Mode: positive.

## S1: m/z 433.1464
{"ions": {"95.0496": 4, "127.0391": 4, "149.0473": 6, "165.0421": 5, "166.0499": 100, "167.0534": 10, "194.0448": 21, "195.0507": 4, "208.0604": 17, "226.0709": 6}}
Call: Best ion formula, uncertain: C17H25N2O11+. Confidence 0.63. RT = 2.9 min.
Annotated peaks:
- 95.0496 = C6H7O+
- 127.0391 = C6H7O3+
- 166.0499 = C8H8NO3+
- 194.0448 = C9H8NO4+
- 208.0604 = C10H10NO4+
- 226.0709 = C10H12NO5+

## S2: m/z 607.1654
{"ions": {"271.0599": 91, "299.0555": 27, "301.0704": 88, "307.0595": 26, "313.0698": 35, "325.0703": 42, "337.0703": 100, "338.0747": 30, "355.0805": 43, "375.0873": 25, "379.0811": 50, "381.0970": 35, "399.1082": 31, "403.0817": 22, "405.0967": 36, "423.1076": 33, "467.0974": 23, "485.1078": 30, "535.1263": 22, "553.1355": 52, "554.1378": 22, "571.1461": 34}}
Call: Ion C28H31O15+, likely [M+H]+ of C28H30O15; structure open. This scan alone may not settle the call. Confidence 0.85. RT = 2.9 min.
Annotated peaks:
- 271.0599 = C15H11O5+
- 299.0555 = C16H11O6+
- 301.0704 = C16H13O6+
- 325.0703 = C18H13O6+
- 337.0703 = C19H13O6+
- 379.0811 = C21H15O7+
- 381.0970 = C21H17O7+
- 399.1082 = C21H19O8+
- 423.1076 = C23H19O8+
- 485.1078 = C24H21O11+
- 535.1263 = C28H23O11+ (loss of H8O4)
- 553.1355 = C28H25O12+ (loss of 3 H2O)
- 571.1461 = C28H27O13+ (loss of 2 H2O)

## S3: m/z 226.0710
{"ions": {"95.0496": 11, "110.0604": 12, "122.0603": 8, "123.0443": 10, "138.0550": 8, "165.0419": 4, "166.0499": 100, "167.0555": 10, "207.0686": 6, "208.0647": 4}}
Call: [M+H]+ of C10H11NO5; best candidate, uncertain: HDMBOA, COc1ccc2c(c1)OC(O)C(=O)N2OC. Confidence 0.65. RT = 2.9 min.
Possible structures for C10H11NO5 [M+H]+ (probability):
- HDMBOA, COc1ccc2c(c1)OC(O)C(=O)N2OC 65%
- 4-hydroxy-2,7-dimethoxy-1,4-benzoxazin-3-one, COc1ccc2c(c1)OC(OC)C(=O)N2O 4%
- COC(=O)C(=O)Nc1cc(OC)ccc1O (in silico) 3%
- something else 28%
Annotated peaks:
- 95.0496 = C6H7O+
- 110.0604 = C6H8NO+
- 122.0603 = C7H8NO+
- 123.0443 = C7H7O2+
- 138.0550 = C7H8NO2+ (loss of C3H4O3)
- 166.0499 = C8H8NO3+ (loss of C2H4O2)

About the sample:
Species: Zea mays
Mass spectrometer: Q-Exactive
Run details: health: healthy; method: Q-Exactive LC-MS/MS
Data set: 3D-Maize I
Keywords: Maize, Metabolomics, LC-MS/MS
Accession: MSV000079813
